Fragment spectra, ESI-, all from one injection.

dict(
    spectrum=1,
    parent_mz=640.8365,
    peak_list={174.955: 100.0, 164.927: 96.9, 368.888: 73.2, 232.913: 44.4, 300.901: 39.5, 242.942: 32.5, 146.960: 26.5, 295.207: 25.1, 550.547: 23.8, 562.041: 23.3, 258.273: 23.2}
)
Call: Reads as inorganic or metal-containing ion. Confidence 0.80. Elutes at 13.1 min. CE 35.

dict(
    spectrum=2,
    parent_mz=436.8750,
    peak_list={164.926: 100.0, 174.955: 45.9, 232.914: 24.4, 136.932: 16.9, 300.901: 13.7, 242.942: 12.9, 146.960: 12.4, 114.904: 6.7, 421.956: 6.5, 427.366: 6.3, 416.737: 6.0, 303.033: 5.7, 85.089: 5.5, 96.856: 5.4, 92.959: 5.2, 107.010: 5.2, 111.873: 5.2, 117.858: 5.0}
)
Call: Reads as inorganic or metal-containing ion. Confidence 0.80. Elutes at 13.3 min. CE 35.

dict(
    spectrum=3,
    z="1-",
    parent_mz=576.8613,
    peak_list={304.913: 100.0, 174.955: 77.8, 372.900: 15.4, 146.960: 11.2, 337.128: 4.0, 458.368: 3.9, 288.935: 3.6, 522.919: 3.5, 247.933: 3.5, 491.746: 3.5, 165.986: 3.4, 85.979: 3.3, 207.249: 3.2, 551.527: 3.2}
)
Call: Reads as inorganic or metal-containing ion. Confidence 0.80. Elutes at 13.0 min. CE 35.

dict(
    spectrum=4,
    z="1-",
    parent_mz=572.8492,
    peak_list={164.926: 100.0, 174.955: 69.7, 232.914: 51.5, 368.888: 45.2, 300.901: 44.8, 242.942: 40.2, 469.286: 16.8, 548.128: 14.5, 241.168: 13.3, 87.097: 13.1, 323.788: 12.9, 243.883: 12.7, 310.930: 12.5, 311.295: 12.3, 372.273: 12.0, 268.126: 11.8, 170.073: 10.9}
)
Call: Reads as inorganic or metal-containing ion. Confidence 0.80. Elutes at 13.5 min. CE 35.

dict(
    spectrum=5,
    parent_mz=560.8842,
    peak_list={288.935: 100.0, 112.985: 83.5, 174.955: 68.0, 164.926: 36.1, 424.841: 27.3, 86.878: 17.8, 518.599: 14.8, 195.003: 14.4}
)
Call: Reads as inorganic or metal-containing ion. Confidence 0.80. The spectrum may be mixed. Elutes at 13.1 min. CE 35.

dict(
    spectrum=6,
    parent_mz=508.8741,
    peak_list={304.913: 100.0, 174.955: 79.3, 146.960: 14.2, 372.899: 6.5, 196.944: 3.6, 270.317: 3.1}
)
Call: Reads as inorganic or metal-containing ion. Confidence 0.80. Elutes at 13.3 min. CE 35.

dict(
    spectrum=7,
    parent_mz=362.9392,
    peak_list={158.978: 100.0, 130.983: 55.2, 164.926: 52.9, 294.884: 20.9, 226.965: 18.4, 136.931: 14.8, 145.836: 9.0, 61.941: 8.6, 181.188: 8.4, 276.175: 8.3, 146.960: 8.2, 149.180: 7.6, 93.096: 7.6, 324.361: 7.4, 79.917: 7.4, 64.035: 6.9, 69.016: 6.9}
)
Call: Reads as inorganic or metal-containing ion. Confidence 0.80. Elutes at 13.0 min. CE 35.

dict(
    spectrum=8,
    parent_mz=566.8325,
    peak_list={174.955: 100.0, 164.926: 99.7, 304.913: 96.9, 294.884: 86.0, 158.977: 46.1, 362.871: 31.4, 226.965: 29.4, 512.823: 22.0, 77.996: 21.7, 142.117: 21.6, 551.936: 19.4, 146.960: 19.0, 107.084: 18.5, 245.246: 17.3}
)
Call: Reads as inorganic or metal-containing ion. Confidence 0.80. Elutes at 13.5 min. CE 35.

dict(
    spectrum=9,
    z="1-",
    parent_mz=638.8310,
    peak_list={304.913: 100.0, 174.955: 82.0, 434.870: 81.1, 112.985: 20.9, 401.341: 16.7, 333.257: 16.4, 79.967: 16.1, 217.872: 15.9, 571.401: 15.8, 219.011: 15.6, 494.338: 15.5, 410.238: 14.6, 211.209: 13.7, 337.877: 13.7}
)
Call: Reads as inorganic or metal-containing ion. Confidence 0.80. Elutes at 13.4 min. CE 35.

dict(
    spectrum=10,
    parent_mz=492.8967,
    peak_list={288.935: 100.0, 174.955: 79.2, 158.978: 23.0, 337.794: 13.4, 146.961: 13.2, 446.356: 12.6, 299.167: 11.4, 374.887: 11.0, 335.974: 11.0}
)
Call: Reads as inorganic or metal-containing ion. Confidence 0.80. The spectrum may be mixed. Elutes at 13.0 min. CE 35.

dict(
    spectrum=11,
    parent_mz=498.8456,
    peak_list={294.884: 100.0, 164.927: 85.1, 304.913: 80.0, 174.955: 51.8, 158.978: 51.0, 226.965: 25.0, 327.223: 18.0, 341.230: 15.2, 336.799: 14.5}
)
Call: Reads as inorganic or metal-containing ion. Confidence 0.80. Elutes at 13.2 min. CE 35.

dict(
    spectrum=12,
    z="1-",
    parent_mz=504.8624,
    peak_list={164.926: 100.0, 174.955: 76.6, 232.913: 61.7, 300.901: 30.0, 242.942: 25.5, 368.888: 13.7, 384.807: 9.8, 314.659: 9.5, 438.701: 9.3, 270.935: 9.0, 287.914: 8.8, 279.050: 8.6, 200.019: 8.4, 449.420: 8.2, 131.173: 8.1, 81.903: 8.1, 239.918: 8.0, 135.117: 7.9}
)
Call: Reads as inorganic or metal-containing ion. Confidence 0.80. Elutes at 13.5 min. CE 35.

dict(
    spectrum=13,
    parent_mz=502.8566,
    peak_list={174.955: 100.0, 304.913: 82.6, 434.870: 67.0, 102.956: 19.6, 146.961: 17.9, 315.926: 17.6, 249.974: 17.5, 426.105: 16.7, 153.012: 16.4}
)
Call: Reads as inorganic or metal-containing ion. Confidence 0.80. Elutes at 13.1 min. CE 35.

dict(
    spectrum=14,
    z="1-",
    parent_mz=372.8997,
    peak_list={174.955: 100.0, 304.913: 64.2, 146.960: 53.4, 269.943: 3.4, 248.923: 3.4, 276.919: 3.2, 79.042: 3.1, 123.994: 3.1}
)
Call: Reads as inorganic or metal-containing ion. Confidence 0.80. Elutes at 13.3 min. CE 35.

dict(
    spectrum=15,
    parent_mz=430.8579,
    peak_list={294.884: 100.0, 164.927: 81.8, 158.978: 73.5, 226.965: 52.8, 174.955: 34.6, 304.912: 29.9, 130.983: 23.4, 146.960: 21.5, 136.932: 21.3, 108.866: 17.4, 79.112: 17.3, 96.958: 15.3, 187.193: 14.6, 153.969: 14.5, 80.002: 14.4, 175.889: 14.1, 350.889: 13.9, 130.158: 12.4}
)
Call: Reads as inorganic or metal-containing ion. Confidence 0.80. Elutes at 13.4 min. CE 35.

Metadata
Sample origin: Homo sapiens
Acquired on: Obitrap ID-X Tribrid
Decomposition stage: Skeletonised
Method: HILIC, negative ESI, metabolomics
Clinical group: deceased body donor
Time: 872 days post-mortem
Material: tibial bone
Study: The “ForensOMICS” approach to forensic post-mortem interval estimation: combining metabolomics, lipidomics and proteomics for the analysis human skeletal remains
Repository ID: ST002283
